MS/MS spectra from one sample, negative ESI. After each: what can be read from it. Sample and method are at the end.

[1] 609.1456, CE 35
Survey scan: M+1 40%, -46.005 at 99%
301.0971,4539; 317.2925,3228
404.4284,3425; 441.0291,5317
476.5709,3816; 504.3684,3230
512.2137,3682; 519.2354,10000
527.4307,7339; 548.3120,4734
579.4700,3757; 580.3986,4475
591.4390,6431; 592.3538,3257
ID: Composition C27H29O16-; not identified further. Much of the strong signal is not assigned to this ion. Eluted at 65.7 min.

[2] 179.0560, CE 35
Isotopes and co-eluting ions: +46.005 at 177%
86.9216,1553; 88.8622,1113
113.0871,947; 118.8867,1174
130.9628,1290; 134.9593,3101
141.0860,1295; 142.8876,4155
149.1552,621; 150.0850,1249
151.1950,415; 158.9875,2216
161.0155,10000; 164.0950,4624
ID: Ion formula probably C6H11O6-. Much of the strong signal is not assigned to this ion. Eluted at 65.9 min.

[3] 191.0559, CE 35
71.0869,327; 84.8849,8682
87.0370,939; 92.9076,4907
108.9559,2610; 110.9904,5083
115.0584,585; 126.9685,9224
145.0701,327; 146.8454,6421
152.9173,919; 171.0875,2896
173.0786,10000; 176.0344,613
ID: Ion formula probably C7H11O6-. Much of the strong signal is not assigned to this ion. Eluted at 66.0 min.

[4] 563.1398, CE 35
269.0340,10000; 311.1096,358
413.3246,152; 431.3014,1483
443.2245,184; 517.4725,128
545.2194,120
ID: Ion formula probably C26H27O14-. This ion alone may not settle the call. Much of the strong signal is not assigned to this ion. The spectrum may be mixed. Eluted at 66.5 min.

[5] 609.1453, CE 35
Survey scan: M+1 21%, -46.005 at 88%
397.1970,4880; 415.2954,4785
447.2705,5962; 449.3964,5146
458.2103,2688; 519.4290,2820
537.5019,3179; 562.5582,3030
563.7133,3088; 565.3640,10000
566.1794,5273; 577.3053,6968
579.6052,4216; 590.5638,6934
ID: Ion formula probably C27H29O16-. Much of the strong signal is not assigned to this ion. Eluted at 66.7 min.

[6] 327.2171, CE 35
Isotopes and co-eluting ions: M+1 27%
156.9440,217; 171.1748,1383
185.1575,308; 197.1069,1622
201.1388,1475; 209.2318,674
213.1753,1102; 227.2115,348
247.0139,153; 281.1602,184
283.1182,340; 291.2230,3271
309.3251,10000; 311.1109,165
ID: Composition C18H31O5-; not identified further. This scan alone may not settle the call. Much of the strong signal is not assigned to this ion. Eluted at 67.1 min.

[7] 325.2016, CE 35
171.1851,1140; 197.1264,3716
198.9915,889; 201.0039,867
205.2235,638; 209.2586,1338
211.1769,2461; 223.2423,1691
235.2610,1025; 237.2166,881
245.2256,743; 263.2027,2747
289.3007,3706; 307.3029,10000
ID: Ion formula probably C18H29O5-. Much of the strong signal is not assigned to this ion. The spectrum may be mixed. Eluted at 67.2 min.

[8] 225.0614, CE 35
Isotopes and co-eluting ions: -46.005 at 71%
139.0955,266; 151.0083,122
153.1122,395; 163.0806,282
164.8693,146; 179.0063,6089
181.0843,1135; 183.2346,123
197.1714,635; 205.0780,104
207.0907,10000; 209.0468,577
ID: Ion formula probably C7H13O8-. This ion alone may not settle the call. Much of the strong signal is not assigned to this ion. Eluted at 67.3 min.

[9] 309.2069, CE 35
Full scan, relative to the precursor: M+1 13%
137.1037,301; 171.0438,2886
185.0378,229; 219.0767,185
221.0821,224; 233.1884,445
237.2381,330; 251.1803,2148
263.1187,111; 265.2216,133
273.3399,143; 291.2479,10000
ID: Composition C18H29O4-; not identified further. This scan alone may not settle the call. Much of the strong signal is not assigned to this ion. Eluted at 67.3 min.

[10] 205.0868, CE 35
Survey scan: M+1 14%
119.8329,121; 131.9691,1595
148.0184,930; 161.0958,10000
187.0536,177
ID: Ion C12H13O3-, likely [M-H]- of C12H14O3; structure open. Eluted at 67.3 min.

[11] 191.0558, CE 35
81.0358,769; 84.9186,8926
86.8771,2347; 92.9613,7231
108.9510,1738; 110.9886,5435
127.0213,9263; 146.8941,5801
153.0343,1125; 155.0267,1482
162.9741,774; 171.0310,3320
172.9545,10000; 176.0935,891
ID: Ion formula probably C7H11O6-. Much of the strong signal is not assigned to this ion. Eluted at 67.4 min.

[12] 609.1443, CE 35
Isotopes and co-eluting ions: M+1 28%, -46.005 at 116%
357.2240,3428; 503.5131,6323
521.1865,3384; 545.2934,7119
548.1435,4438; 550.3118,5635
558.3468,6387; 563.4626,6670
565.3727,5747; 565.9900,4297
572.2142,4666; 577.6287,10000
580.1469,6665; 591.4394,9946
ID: Ion formula probably C27H29O16-. This scan alone may not settle the call. Much of the strong signal is not assigned to this ion. Eluted at 67.5 min.

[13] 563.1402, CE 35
225.1787,116; 269.0817,10000 C16H13O4-
311.1859,382; 413.1849,236
431.2490,1743; 443.3134,452
502.1381,126; 516.5965,118
517.3829,138; 518.4473,150
519.2975,114; 545.2781,185
ID: Ion formula probably C26H27O14-. This ion alone may not settle the call. The spectrum may be mixed. Eluted at 67.7 min.

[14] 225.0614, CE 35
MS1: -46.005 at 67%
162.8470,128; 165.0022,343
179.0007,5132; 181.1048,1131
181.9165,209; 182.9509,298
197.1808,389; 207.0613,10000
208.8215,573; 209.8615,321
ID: Composition C7H13O8-; not identified further. This scan alone may not settle the call. Much of the strong signal is not assigned to this ion. Eluted at 67.8 min.

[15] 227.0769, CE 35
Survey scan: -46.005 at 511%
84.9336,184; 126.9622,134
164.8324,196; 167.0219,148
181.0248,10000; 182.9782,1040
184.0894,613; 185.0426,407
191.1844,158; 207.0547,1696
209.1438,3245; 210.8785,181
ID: Ion formula probably C7H15O8-. This ion alone may not settle the call. Much of the strong signal is not assigned to this ion. Eluted at 67.9 min.

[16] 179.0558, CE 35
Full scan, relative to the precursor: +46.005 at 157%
80.8969,531; 86.9656,316
88.9851,705; 112.9061,405
117.0301,874; 118.9704,490
125.0334,468; 135.1208,591
143.0729,1092; 147.1097,484
151.0223,699; 158.8735,1340
161.0465,10000 C6H9O5-; 163.9268,5308
ID: Ion C6H11O6-, likely [M-H]- of C6H12O6; structure open. Eluted at 68.0 min.
Chance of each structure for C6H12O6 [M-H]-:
3-deoxy-arabino-hexonic acid, O=C(O)C(O)CC(O)C(O)CO: 0.12
1,3-Dihydroxyacetone dimer, OCC1(O)COC(O)(CO)CO1: 0.03
other: 0.85

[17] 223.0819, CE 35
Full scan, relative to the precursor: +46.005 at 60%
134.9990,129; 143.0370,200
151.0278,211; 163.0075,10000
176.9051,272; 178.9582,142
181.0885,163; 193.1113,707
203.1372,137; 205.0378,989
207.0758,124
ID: Ion formula probably C8H15O7-. This scan alone may not settle the call. Much of the strong signal is not assigned to this ion. Eluted at 68.1 min.

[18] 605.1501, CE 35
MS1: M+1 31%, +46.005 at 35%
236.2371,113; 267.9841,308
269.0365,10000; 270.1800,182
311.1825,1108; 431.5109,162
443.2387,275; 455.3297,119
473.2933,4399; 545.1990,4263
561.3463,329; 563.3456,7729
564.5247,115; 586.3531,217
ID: Ion formula probably C28H29O15-. This scan alone may not settle the call. Much of the strong signal is not assigned to this ion. Eluted at 68.2 min.

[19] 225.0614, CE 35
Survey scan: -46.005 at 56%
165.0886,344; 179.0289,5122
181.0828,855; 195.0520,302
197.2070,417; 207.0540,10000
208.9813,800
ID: Composition C7H13O8-; not identified further. Eluted at 68.4 min.

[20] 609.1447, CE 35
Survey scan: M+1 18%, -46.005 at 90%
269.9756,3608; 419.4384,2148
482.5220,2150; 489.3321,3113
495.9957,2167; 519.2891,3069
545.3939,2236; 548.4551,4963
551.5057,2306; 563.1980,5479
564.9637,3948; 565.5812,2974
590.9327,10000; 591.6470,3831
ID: Ion formula probably C27H29O16-. Much of the strong signal is not assigned to this ion. Eluted at 68.5 min.

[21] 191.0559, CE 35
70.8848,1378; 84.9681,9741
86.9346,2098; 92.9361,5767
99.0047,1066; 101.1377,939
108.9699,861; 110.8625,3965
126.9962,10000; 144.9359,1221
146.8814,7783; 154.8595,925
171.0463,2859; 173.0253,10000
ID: Ion formula probably C7H11O6-. Much of the strong signal is not assigned to this ion. Eluted at 68.5 min.

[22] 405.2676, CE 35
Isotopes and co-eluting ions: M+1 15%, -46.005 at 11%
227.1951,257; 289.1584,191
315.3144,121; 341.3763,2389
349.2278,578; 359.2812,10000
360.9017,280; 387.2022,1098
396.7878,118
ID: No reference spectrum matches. Ranked ion formulas (unconfirmed): C21H41O5S- (score 0.14, explains 36%). Eluted at 68.5 min.

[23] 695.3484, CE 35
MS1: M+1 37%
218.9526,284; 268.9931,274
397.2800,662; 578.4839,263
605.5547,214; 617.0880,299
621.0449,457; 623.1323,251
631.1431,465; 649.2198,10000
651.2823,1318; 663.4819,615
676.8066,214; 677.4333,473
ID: Ion formula probably C32H55O16-. This scan alone may not settle the call. Much of the strong signal is not assigned to this ion. Eluted at 68.6 min.

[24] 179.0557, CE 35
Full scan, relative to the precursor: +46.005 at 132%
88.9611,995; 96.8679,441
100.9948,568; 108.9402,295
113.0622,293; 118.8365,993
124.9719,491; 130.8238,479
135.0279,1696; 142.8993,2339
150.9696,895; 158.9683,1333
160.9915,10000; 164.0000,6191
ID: Ion formula probably C6H11O6-. This scan alone may not settle the call. Much of the strong signal is not assigned to this ion. Eluted at 68.7 min.

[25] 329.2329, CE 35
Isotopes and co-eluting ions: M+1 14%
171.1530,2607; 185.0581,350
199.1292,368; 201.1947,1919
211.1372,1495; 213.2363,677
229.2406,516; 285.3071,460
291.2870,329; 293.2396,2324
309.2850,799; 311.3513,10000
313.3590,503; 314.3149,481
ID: Ion formula probably C18H33O5-. Much of the strong signal is not assigned to this ion. Eluted at 69.0 min.

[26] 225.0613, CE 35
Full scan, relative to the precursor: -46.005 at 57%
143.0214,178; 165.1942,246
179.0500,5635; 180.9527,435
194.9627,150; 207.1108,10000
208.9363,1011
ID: Ion formula probably C7H13O8-. Much of the strong signal is not assigned to this ion. Eluted at 69.0 min.

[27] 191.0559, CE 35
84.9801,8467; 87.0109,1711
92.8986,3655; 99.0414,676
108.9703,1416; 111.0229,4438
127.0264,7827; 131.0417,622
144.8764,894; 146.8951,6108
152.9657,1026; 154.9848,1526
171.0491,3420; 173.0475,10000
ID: Ion formula probably C7H11O6-. Much of the strong signal is not assigned to this ion. Eluted at 69.1 min.

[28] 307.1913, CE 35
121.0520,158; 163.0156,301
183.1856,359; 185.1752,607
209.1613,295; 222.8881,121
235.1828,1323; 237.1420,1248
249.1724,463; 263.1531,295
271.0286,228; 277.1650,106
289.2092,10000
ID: Ion formula probably C18H27O4-. This scan alone may not settle the call. Much of the strong signal is not assigned to this ion. Eluted at 69.2 min.

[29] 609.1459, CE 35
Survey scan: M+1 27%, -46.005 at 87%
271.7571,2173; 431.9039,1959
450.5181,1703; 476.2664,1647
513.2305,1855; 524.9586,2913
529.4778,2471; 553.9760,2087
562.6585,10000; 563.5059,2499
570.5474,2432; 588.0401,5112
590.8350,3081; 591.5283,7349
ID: Ion formula probably C27H29O16-. Much of the strong signal is not assigned to this ion. Eluted at 69.2 min.

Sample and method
Listed for the study as a whole: Petroselinum crispum, blank sample
Acquired on: LTQ-FT (Thermo Fisher Scientific)
Sample metadata: cultivar: Paramount; organism: Petroselinum crispum; treatment: cultivation shelf grown, 15N labeled; tissue: shoot
Study: LC-MS analysis of parsley
Accession: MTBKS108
